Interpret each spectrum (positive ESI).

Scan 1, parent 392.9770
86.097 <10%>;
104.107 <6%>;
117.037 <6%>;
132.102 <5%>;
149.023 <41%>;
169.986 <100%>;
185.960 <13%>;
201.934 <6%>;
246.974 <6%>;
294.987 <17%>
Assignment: Fragments with one fitting formula: 104.107 C5H14NO+, 86.097 C5H12N+. RT 0.4 min.

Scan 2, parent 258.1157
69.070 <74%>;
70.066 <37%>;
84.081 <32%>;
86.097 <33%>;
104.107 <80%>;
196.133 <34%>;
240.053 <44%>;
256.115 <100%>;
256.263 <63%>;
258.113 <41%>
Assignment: Fragments with one fitting formula: 104.107 C5H14NO+, 86.097 C5H12N+, 84.081 C5H10N+, 70.066 C4H8N+, 69.070 C5H9+. Possible markers: 104.107 (choline), 86.097 (leucine or isoleucine immonium), 84.081 (lysine or pipecolate immonium). RT 2.0 min.

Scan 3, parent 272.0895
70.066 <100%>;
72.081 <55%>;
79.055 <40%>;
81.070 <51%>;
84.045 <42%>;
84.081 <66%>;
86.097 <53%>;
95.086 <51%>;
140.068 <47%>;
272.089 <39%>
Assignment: Fragments with one fitting formula: 95.086 C7H11+, 86.097 C5H12N+, 84.081 C5H10N+, 84.045 C4H6NO+, 81.070 C6H9+, 79.055 C6H7+, 72.081 C4H10N+, 70.066 C4H8N+. Possible markers: 86.097 (leucine or isoleucine immonium), 84.081 (lysine or pipecolate immonium), 84.045 (glutamate or glutamine fragment). RT 2.1 min.

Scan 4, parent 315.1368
69.070 <72%> = C5H9+;
70.066 <58%> = C4H8N+;
72.081 <50%> = C4H10N+;
84.081 <53%> = C5H10N+;
85.029 <55%> = C4H5O2+;
86.097 <40%> = C5H12N+;
102.092 <100%> = C5H12NO+;
104.107 <29%> = C5H14NO+;
156.138 <31%> = C9H18NO+;
315.137 <55%> = C14H23N2O4S+ precursor
Assignment: Tentative composition C14H23N2O4S+. Estimated probability 0.52. RT 2.2 min.

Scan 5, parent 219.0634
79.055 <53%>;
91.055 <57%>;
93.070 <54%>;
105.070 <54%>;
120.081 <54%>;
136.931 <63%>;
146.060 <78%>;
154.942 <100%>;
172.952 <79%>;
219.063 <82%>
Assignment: Fragments with one fitting formula: 105.070 C8H9+, 93.070 C7H9+, 91.055 C7H7+, 79.055 C6H7+. Possible markers: 91.055 (benzyl or tropylium). RT 2.2 min.

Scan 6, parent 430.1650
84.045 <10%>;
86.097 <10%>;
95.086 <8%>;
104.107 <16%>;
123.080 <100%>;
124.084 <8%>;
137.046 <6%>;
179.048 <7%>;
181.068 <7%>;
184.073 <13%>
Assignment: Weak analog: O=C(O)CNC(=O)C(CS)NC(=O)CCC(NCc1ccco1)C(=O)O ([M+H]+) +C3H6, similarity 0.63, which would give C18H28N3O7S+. Fragments with one fitting formula: 104.107 C5H14NO+, 95.086 C7H11+, 86.097 C5H12N+, 84.045 C4H6NO+. Possible markers: 104.107 (choline). RT 2.3 min.

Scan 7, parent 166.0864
72.045 <21%> = C3H6NO+ loss of C6H6O;
79.055 <14%> = C6H7+ loss of C3H5NO2;
84.960 <63%>;
91.055 <14%> = C7H7+ loss of C2H5NO2;
93.070 <19%> = C7H9+ loss of C2H3NO2;
95.086 <27%> = C7H11+ loss of C2HNO2;
105.070 <16%> = C8H9+ loss of CH3NO2;
120.081 <100%> = C8H10N+ loss of CH2O2;
123.068 <13%> = C7H9NO+•;
166.086 <66%> = C9H12NO2+ precursor
Assignment: C9H12NO2+; most likely C9H11NO2 as [M+H]+. No structure assigned. Estimated probability 0.86. RT 2.5 min.
Candidates for C9H11NO2 [M+H]+, with the chance of each: 0.30 Phenylalanine, NC(Cc1ccccc1)C(=O)O | 0.70 none of these

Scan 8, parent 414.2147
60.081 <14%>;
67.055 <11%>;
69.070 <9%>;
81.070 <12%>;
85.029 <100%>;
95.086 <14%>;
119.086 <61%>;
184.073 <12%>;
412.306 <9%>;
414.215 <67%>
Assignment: Formula candidates: C17H36NO8S+ (92% of fragment height). Fragments with one fitting formula: 119.086 C9H11+, 95.086 C7H11+, 85.029 C4H5O2+, 81.070 C6H9+, 69.070 C5H9+, 67.055 C5H7+, 60.081 C3H10N+. Possible markers: 85.029 (the acylcarnitine marker). RT 2.7 min.

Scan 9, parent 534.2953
60.081 <9%> = C3H10N+;
71.073 <5%>;
86.097 <37%> = C5H12N+;
100.112 <9%> = C6H14N+;
104.107 <100%> = C5H14NO+;
105.111 <4%>;
125.000 <14%>;
184.073 <42%>;
475.222 <13%> = C21H41KO7P+ loss of C3H9N;
534.297 <11%> = C24H50KNO7P+ precursor
Assignment: Likely the lipid LPC 16:0 (C24H50NO7P, [M+K]+). This ion alone may not settle the call. Estimated probability 0.77. RT 2.8 min.

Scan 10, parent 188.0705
88.022 <13%>;
91.055 <6%> = C7H7+ loss of C4H3NO2;
113.000 <100%>;
118.065 <38%> = C8H8N+ loss of C3H2O2;
118.968 <10%>;
143.073 <7%>;
144.081 <17%> = C10H10N+ loss of CO2;
146.060 <77%> = C9H8NO+ loss of C2H2O;
147.064 <7%>;
188.071 <27%> = C11H10NO2+ precursor
Assignment: The ion is C11H10NO2+. Estimated probability 1.00. RT 3.3 min.

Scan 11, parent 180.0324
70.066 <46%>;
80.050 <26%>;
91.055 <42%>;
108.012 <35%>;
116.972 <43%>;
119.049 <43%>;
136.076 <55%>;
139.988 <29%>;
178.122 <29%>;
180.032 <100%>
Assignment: Tentative composition C5H10NO4S+. The call may need more than this one scan. Some main peaks are unassigned, so the spectrum may be mixed. RT 3.3 min.

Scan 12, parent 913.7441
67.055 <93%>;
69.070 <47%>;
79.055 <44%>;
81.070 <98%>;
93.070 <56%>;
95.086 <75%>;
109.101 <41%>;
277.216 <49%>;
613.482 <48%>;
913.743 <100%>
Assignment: Fragments with one fitting formula: 109.101 C8H13+, 95.086 C7H11+, 93.070 C7H9+, 81.070 C6H9+, 79.055 C6H7+, 69.070 C5H9+, 67.055 C5H7+. RT 4.8 min.

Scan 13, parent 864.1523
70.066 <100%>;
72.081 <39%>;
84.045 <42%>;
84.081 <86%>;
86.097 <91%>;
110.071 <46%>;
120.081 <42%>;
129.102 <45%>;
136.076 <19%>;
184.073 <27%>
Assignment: Fragments with one fitting formula: 120.081 C8H10N+, 110.071 C5H8N3+, 86.097 C5H12N+, 84.081 C5H10N+, 84.045 C4H6NO+, 72.081 C4H10N+, 70.066 C4H8N+. Possible markers: 120.081 (phenylalanine immonium), 110.071 (histidine immonium), 84.081 (lysine or pipecolate immonium). RT 5.8 min.

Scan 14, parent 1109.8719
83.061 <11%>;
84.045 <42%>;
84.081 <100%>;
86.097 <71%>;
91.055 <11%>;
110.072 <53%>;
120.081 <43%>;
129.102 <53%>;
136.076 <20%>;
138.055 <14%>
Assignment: Fragments with one fitting formula: 120.081 C8H10N+, 110.072 C5H8N3+, 91.055 C7H7+, 86.097 C5H12N+, 84.081 C5H10N+, 84.045 C4H6NO+, 83.061 C4H7N2+. Possible markers: 120.081 (phenylalanine immonium), 110.072 (histidine immonium), 84.081 (lysine or pipecolate immonium). RT 5.9 min.

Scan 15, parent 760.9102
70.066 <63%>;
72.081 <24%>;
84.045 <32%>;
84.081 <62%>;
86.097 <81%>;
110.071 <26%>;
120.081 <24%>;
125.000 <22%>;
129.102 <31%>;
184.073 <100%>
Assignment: Fragments with one fitting formula: 120.081 C8H10N+, 110.071 C5H8N3+, 86.097 C5H12N+, 84.081 C5H10N+, 84.045 C4H6NO+, 72.081 C4H10N+, 70.066 C4H8N+. Possible markers: 120.081 (phenylalanine immonium), 110.071 (histidine immonium), 84.081 (lysine or pipecolate immonium). RT 5.9 min.

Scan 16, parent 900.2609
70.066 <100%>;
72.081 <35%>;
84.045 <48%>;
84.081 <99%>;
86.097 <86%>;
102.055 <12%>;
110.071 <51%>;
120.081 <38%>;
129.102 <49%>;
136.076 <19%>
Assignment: Fragments with one fitting formula: 120.081 C8H10N+, 110.071 C5H8N3+, 102.055 C4H8NO2+, 86.097 C5H12N+, 84.081 C5H10N+, 84.045 C4H6NO+, 72.081 C4H10N+, 70.066 C4H8N+. Possible markers: 120.081 (phenylalanine immonium), 110.071 (histidine immonium), 84.081 (lysine or pipecolate immonium). RT 5.9 min.

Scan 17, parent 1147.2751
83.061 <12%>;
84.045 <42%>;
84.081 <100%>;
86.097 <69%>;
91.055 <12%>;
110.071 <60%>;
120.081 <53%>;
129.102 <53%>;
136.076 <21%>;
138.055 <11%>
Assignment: Fragments with one fitting formula: 120.081 C8H10N+, 110.071 C5H8N3+, 91.055 C7H7+, 86.097 C5H12N+, 84.081 C5H10N+, 84.045 C4H6NO+, 83.061 C4H7N2+. Possible markers: 120.081 (phenylalanine immonium), 110.071 (histidine immonium), 84.081 (lysine or pipecolate immonium). RT 6.0 min.

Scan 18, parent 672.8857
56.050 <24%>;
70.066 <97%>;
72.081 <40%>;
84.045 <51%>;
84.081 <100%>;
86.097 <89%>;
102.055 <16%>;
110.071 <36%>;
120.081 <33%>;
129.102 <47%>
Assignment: Fragments with one fitting formula: 120.081 C8H10N+, 110.071 C5H8N3+, 102.055 C4H8NO2+, 86.097 C5H12N+, 84.081 C5H10N+, 84.045 C4H6NO+, 72.081 C4H10N+, 70.066 C4H8N+, 56.050 C3H6N+. Possible markers: 120.081 (phenylalanine immonium), 110.071 (histidine immonium), 84.081 (lysine or pipecolate immonium). RT 6.0 min.

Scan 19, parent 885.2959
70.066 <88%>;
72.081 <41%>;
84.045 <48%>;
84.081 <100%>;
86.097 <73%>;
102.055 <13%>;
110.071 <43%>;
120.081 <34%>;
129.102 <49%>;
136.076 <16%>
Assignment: Fragments with one fitting formula: 120.081 C8H10N+, 110.071 C5H8N3+, 102.055 C4H8NO2+, 86.097 C5H12N+, 84.081 C5H10N+, 84.045 C4H6NO+, 72.081 C4H10N+, 70.066 C4H8N+. Possible markers: 120.081 (phenylalanine immonium), 110.071 (histidine immonium), 84.081 (lysine or pipecolate immonium). RT 6.0 min.

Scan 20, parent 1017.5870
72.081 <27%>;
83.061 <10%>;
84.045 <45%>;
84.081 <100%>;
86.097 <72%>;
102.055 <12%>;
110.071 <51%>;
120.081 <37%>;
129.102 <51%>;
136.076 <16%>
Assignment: Fragments with one fitting formula: 120.081 C8H10N+, 110.071 C5H8N3+, 102.055 C4H8NO2+, 86.097 C5H12N+, 84.081 C5H10N+, 84.045 C4H6NO+, 83.061 C4H7N2+, 72.081 C4H10N+. Possible markers: 120.081 (phenylalanine immonium), 110.071 (histidine immonium), 84.081 (lysine or pipecolate immonium). RT 6.0 min.

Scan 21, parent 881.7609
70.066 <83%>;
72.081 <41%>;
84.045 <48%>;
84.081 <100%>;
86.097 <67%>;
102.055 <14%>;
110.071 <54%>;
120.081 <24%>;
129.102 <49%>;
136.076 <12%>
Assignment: Fragments with one fitting formula: 120.081 C8H10N+, 110.071 C5H8N3+, 102.055 C4H8NO2+, 86.097 C5H12N+, 84.081 C5H10N+, 84.045 C4H6NO+, 72.081 C4H10N+, 70.066 C4H8N+. Possible markers: 120.081 (phenylalanine immonium), 110.071 (histidine immonium), 86.097 (leucine or isoleucine immonium). RT 6.1 min.

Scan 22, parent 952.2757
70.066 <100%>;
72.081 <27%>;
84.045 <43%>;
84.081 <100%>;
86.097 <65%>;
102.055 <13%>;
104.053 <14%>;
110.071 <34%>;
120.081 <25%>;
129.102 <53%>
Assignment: Fragments with one fitting formula: 120.081 C8H10N+, 110.071 C5H8N3+, 102.055 C4H8NO2+, 86.097 C5H12N+, 84.081 C5H10N+, 84.045 C4H6NO+, 72.081 C4H10N+, 70.066 C4H8N+. Possible markers: 120.081 (phenylalanine immonium), 110.071 (histidine immonium), 86.097 (leucine or isoleucine immonium). RT 6.1 min.

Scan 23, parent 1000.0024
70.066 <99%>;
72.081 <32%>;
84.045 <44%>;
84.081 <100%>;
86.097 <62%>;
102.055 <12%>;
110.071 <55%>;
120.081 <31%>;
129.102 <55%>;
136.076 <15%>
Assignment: Fragments with one fitting formula: 120.081 C8H10N+, 110.071 C5H8N3+, 102.055 C4H8NO2+, 86.097 C5H12N+, 84.081 C5H10N+, 84.045 C4H6NO+, 72.081 C4H10N+, 70.066 C4H8N+. Possible markers: 120.081 (phenylalanine immonium), 110.071 (histidine immonium), 84.081 (lysine or pipecolate immonium). RT 6.1 min.

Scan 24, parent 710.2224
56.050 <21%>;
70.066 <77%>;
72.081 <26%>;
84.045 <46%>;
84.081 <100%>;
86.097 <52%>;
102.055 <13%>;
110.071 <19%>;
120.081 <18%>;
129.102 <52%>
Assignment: Fragments with one fitting formula: 120.081 C8H10N+, 110.071 C5H8N3+, 102.055 C4H8NO2+, 86.097 C5H12N+, 84.081 C5H10N+, 84.045 C4H6NO+, 72.081 C4H10N+, 70.066 C4H8N+, 56.050 C3H6N+. Possible markers: 120.081 (phenylalanine immonium), 110.071 (histidine immonium), 86.097 (leucine or isoleucine immonium). RT 6.1 min.

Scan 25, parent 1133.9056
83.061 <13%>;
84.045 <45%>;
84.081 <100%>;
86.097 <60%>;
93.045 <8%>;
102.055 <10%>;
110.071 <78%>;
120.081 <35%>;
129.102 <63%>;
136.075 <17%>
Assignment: Fragments with one fitting formula: 120.081 C8H10N+, 110.071 C5H8N3+, 102.055 C4H8NO2+, 93.045 C5H5N2+, 86.097 C5H12N+, 84.081 C5H10N+, 84.045 C4H6NO+, 83.061 C4H7N2+. Possible markers: 120.081 (phenylalanine immonium), 110.071 (histidine immonium), 86.097 (leucine or isoleucine immonium). RT 6.2 min.

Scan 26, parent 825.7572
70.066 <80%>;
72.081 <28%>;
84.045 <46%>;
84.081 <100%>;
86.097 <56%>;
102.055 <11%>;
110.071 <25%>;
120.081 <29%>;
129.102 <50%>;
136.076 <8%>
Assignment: Fragments with one fitting formula: 120.081 C8H10N+, 110.071 C5H8N3+, 102.055 C4H8NO2+, 86.097 C5H12N+, 84.081 C5H10N+, 84.045 C4H6NO+, 72.081 C4H10N+, 70.066 C4H8N+. Possible markers: 120.081 (phenylalanine immonium), 110.071 (histidine immonium), 84.081 (lysine or pipecolate immonium). RT 6.2 min.

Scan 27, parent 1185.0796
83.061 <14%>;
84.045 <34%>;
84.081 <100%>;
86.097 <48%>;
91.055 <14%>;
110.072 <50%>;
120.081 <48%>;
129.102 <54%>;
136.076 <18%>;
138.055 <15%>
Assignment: Fragments with one fitting formula: 120.081 C8H10N+, 110.072 C5H8N3+, 91.055 C7H7+, 86.097 C5H12N+, 84.081 C5H10N+, 84.045 C4H6NO+, 83.061 C4H7N2+. Possible markers: 120.081 (phenylalanine immonium), 110.072 (histidine immonium), 86.097 (leucine or isoleucine immonium). RT 6.2 min.

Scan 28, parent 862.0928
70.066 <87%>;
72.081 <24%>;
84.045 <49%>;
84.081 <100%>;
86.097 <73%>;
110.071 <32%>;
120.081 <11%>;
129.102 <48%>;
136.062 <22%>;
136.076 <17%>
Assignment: Fragments with one fitting formula: 120.081 C8H10N+, 110.071 C5H8N3+, 86.097 C5H12N+, 84.081 C5H10N+, 84.045 C4H6NO+, 72.081 C4H10N+, 70.066 C4H8N+. Possible markers: 110.071 (histidine immonium), 86.097 (leucine or isoleucine immonium), 84.081 (lysine or pipecolate immonium). RT 6.2 min.

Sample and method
Organism or sample type: Mus musculus
Acquired on: Q Exactive
Study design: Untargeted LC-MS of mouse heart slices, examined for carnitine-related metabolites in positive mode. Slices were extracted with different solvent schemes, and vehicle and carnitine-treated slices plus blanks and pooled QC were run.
Treatment: vehicle
Extract: methanol-water (1:1)
Latitude and longitude as deposited: 35.19 N, 97.44 W
Material: heart slices
Method: C8 column, positive mode, Q Exactive
Project: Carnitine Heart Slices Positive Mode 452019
